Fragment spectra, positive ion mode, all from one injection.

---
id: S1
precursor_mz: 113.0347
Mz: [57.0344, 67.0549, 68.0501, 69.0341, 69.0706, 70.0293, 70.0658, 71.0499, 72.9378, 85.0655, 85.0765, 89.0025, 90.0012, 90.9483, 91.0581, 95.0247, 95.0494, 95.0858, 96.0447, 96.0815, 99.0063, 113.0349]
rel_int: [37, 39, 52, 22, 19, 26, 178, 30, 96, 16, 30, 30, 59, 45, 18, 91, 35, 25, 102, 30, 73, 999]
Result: Ion formula probably C4H5N2O2+. It comes off at 315 s.

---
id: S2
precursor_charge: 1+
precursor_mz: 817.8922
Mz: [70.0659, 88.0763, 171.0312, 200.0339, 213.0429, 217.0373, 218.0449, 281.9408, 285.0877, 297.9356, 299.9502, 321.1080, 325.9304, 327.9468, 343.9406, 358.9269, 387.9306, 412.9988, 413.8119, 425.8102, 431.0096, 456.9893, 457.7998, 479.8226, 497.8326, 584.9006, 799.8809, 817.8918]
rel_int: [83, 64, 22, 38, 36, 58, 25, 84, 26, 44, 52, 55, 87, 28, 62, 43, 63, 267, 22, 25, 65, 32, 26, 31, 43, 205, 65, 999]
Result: By mass alone: 88.0763 C4H10NO+, 70.0659 C4H8N+. Possible markers: 70.0659 (proline immonium). It comes off at 296 s.

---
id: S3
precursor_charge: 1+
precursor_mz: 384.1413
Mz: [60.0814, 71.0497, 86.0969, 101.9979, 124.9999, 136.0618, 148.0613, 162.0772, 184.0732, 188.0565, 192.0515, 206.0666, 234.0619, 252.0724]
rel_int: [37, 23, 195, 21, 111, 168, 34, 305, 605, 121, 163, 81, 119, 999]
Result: By mass alone: 136.0618 C5H6N5+, 86.0969 C5H12N+. Possible markers: 136.0618 (protonated adenine). It comes off at 292 s.

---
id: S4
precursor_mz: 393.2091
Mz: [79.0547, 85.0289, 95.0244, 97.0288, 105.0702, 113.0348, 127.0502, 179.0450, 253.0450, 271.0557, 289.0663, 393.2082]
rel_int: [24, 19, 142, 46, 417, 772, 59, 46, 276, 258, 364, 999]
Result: By mass alone: 127.0502 C5H7N2O2+, 113.0348 C4H5N2O2+, 105.0702 C8H9+, 97.0288 C5H5O2+, 95.0244 C4H3N2O+. It comes off at 310 s.

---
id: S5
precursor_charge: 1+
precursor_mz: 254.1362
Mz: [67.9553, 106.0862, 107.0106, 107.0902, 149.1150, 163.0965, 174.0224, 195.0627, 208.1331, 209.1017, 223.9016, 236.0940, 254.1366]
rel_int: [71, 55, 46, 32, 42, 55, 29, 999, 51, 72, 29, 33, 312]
assignment: [null, "C4H12NO2+ loss of C7H9NaO2", "C4H4NaO2+ loss of C7H17NO2", null, null, "C7H15O4+ loss of C4H6NNa", null, "C8H12NaO4+ loss of C3H9N", null, null, null, null, "C11H21NNaO4+ (precursor)"]
Result: C11H21NNaO4+; most likely C11H21NO4 as [M+Na]+. No structure assigned. Estimated probability 0.76. It comes off at 296 s.

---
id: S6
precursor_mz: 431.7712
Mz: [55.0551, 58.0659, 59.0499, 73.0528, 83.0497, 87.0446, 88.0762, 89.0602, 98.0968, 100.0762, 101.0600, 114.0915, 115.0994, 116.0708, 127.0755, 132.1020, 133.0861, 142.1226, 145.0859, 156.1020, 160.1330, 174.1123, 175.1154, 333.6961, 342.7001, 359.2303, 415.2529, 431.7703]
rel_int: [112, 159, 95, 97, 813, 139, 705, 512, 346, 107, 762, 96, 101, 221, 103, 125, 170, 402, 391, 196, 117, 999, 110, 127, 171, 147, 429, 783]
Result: By mass alone: 156.1020 C8H14NO2+, 133.0861 C6H13O3+, 132.1020 C6H14NO2+, 127.0755 C7H11O2+, 116.0708 C5H10NO2+, 114.0915 C6H12NO+, 101.0600 C5H9O2+, 100.0762 C5H10NO+, 98.0968 C6H12N+, 89.0602 C4H9O2+, 88.0762 C4H10NO+, 87.0446 C4H7O2+, 83.0497 C5H7O+. Possible markers: 133.0861 (polyethylene glycol unit), 89.0602 (polyethylene glycol unit). It comes off at 311 s.

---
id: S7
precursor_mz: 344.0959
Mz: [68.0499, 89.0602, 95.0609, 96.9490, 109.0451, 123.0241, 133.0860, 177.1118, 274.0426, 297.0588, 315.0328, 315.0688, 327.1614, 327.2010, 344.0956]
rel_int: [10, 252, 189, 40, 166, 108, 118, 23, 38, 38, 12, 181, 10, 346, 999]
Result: By mass alone: 133.0860 C6H13O3+, 95.0609 C5H7N2+, 89.0602 C4H9O2+. Possible markers: 133.0860 (polyethylene glycol unit), 89.0602 (polyethylene glycol unit). It comes off at 309 s.

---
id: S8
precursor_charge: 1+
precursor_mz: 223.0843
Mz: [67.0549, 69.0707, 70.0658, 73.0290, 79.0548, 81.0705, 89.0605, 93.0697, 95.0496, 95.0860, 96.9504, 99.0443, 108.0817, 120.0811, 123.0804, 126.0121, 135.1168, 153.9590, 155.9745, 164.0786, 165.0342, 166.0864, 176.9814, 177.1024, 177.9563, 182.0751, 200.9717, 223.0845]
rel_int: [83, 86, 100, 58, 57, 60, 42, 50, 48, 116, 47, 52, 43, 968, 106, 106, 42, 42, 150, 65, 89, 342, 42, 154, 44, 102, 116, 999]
assignment: ["C5H7+ loss of C4H9KN2O2", "C5H9+ loss of C4H7KN2O2", "C4H8N+ pyrrolinium (proline/pyrrolidine immonium)", "C3H5O2+ loss of C6H11KN2", "C6H7+ loss of C3H9KN2O2", "C6H9+ loss of C3H7KN2O2", null, "C7H9+ loss of C2H7KN2O2", "C6H7O+ loss of C3H9KN2O", "C7H11+ loss of C2H5KN2O2", null, "C5H7O2+ loss of C4H9KN2", "C7H10N+ loss of C2H6KNO2", "C8H10N+ loss of CH6KNO2", "C8H11O+ loss of CH5KN2O", null, null, null, null, null, null, "C9H12NO2+ loss of H4KN", null, null, null, null, null, "C9H16KN2O2+ (precursor)"]
Result: Likely N-[3-(2-oxopyrrolidin-1-yl)propyl]acetamide, CC(=O)NCCCN1CCCC1=O (C9H16N2O2, [M+K]+). Likely class: Pyrrolidines. This ion alone may not settle the call. Estimated probability 0.72. It comes off at 299 s.

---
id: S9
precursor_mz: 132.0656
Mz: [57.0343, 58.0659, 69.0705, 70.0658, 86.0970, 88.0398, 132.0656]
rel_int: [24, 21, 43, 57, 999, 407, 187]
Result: Ion formula probably C5H10NO3+. Possibly formed in the source. Much of the strong signal is not assigned to this ion. It comes off at 294 s.

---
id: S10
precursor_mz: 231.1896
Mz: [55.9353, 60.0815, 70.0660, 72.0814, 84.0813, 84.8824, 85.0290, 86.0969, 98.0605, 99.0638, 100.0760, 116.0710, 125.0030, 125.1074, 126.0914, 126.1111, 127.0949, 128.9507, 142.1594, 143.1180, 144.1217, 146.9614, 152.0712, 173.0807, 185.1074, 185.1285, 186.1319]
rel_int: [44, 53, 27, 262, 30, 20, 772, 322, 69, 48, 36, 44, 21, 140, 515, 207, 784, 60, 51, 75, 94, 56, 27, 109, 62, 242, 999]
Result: The ion is C11H24N3O2+. Likely class: Carboxylic acids and derivatives. What was isolated is the M+1 isotope of that ion. Estimated probability 0.96. It comes off at 300 s.

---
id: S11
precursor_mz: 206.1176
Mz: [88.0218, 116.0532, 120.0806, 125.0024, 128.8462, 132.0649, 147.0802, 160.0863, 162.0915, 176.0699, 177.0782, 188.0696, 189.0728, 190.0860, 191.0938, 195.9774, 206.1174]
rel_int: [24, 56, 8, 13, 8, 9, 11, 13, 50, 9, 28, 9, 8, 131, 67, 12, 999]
assignment: [null, null, "C8H10N+ loss of C4H6O2", null, null, null, "C10H11O+ loss of C2H5NO", null, "C10H12NO+ loss of C2H4O", null, "C10H11NO2+•", null, null, "C11H12NO2+ loss of CH4", "C11H13NO2+•", null, "C12H16NO2+ (precursor)"]
Result: Likely Dehydrosalsolidine, COc1cc2c(cc1OC)C(C)=NCC2 (C12H15NO2, [M+H]+). Likely class: Dihydroisoquinolines. Estimated probability 0.76. It comes off at 298 s.
Structure candidates for C12H15NO2 [M+H]+, most likely first: 76% Dehydrosalsolidine, COc1cc2c(cc1OC)C(C)=NCC2 | 24% not listed

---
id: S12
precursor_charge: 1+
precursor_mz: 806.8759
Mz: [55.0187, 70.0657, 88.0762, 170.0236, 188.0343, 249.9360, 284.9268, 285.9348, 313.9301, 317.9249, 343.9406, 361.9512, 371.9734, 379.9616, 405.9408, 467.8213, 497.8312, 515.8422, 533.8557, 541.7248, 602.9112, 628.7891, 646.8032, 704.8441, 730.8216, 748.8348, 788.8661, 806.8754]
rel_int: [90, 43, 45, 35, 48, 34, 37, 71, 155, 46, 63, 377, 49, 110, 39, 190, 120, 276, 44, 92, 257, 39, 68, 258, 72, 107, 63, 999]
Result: By mass alone: 88.0762 C4H10NO+, 70.0657 C4H8N+. It comes off at 309 s.

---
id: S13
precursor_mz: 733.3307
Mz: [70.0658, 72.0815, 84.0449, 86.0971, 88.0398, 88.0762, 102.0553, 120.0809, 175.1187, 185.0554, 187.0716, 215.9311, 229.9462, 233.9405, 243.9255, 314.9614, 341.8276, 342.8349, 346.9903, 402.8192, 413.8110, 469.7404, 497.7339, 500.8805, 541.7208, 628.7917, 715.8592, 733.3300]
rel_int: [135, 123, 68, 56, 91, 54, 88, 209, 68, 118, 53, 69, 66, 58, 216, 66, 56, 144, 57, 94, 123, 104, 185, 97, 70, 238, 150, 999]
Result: By mass alone: 120.0809 C8H10N+, 102.0553 C4H8NO2+, 88.0762 C4H10NO+, 88.0398 C3H6NO2+, 86.0971 C5H12N+, 84.0449 C4H6NO+, 72.0815 C4H10N+, 70.0658 C4H8N+. Possible markers: 120.0809 (phenylalanine immonium), 86.0971 (leucine or isoleucine immonium), 84.0449 (glutamate or glutamine fragment). It comes off at 308 s.

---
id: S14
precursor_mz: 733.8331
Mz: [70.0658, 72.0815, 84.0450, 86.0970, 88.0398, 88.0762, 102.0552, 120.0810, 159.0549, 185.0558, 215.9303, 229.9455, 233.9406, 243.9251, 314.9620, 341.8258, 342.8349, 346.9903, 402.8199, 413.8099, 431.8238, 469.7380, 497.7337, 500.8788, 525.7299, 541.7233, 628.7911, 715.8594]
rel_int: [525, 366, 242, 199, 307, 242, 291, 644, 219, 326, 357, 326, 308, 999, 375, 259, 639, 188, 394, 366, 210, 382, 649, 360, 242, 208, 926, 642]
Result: By mass alone: 120.0810 C8H10N+, 102.0552 C4H8NO2+, 88.0762 C4H10NO+, 88.0398 C3H6NO2+, 86.0970 C5H12N+, 84.0450 C4H6NO+, 72.0815 C4H10N+, 70.0658 C4H8N+. Possible markers: 120.0810 (phenylalanine immonium), 86.0970 (leucine or isoleucine immonium), 84.0450 (glutamate or glutamine fragment). It comes off at 308 s.

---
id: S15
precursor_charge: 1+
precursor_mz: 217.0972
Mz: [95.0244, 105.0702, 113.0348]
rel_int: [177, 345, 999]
assignment: ["C4H3N2O+ loss of C8H10O", "C8H9+ (*C(C)c1ccccc1)", "C4H5N2O2+ (*n1cncc1C(=O)O)"]
Result: Likely 1-[(1R)-1-phenylethyl]-1H-imidazole-5-carboxylic acid, CC(c1ccccc1)n1cncc1C(=O)O (C12H12N2O2, [M+H]+). Estimated probability 0.83. It comes off at 309 s.
Structure candidates for C12H12N2O2 [M+H]+, most likely first: 83% 1-[(1R)-1-phenylethyl]-1H-imidazole-5-carboxylic acid, CC(c1ccccc1)n1cncc1C(=O)O | 17% not listed

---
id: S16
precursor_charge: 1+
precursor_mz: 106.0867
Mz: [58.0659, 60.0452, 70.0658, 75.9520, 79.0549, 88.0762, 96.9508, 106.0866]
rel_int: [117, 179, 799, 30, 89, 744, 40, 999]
assignment: ["C3H8N+ loss of CH4O2", "C2H6NO+ loss of C2H6O", "C4H8N+ loss of 2 H2O", null, null, "C4H10NO+ loss of H2O", null, "C4H12NO2+ (precursor)"]
Result: [M+H]+ of C4H11NO2; probably Diethanolamine, OCCNCCO or a near isomer. Likely class: Organonitrogen compounds. Estimated probability 0.86. It comes off at 297 s.
Structure candidates for C4H11NO2 [M+H]+, most likely first: 45% Diethanolamine, OCCNCCO | 55% not listed

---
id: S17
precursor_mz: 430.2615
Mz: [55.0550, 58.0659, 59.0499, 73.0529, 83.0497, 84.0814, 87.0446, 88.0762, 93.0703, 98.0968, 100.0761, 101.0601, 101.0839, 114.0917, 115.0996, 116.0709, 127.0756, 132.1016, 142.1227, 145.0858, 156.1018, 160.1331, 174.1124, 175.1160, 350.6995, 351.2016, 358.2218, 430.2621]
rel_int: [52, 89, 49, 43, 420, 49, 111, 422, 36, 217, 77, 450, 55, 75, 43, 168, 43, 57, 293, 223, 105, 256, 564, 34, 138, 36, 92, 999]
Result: By mass alone: 142.1227 C8H16NO+, 127.0756 C7H11O2+, 116.0709 C5H10NO2+, 114.0917 C6H12NO+, 101.0601 C5H9O2+, 100.0761 C5H10NO+, 98.0968 C6H12N+, 93.0703 C7H9+, 88.0762 C4H10NO+, 87.0446 C4H7O2+, 84.0814 C5H10N+, 83.0497 C5H7O+. It comes off at 312 s.

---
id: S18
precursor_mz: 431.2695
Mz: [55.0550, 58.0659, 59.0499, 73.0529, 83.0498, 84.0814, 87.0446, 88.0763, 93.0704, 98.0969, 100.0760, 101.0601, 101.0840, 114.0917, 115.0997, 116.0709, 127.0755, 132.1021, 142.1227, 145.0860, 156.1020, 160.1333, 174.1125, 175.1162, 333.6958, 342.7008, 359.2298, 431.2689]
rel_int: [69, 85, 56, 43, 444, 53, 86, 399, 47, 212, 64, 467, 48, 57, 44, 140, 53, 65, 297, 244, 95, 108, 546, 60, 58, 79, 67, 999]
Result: By mass alone: 160.1333 C8H18NO2+, 156.1020 C8H14NO2+, 145.0860 C7H13O3+, 142.1227 C8H16NO+, 132.1021 C6H14NO2+, 127.0755 C7H11O2+, 116.0709 C5H10NO2+, 114.0917 C6H12NO+, 101.0601 C5H9O2+, 100.0760 C5H10NO+, 98.0969 C6H12N+, 93.0704 C7H9+, 88.0763 C4H10NO+, 87.0446 C4H7O2+, 84.0814 C5H10N+, 83.0498 C5H7O+. It comes off at 311 s.

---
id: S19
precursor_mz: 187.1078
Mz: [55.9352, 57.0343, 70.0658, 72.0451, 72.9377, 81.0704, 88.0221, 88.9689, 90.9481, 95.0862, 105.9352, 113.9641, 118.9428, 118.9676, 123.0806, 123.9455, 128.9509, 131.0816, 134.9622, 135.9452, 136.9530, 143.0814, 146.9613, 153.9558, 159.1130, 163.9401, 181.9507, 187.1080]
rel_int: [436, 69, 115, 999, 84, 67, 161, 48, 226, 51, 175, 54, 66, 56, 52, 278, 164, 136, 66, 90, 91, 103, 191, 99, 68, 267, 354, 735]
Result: Ion formula probably C8H15N2O3+. This ion alone may not settle the call. Much of the strong signal is not assigned to this ion. It comes off at 297 s.

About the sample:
Sample origin: Homo sapiens
Study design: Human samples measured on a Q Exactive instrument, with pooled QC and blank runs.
Run details: method: Q Exactive
Project: data grenoble-08-06-2020-blabla
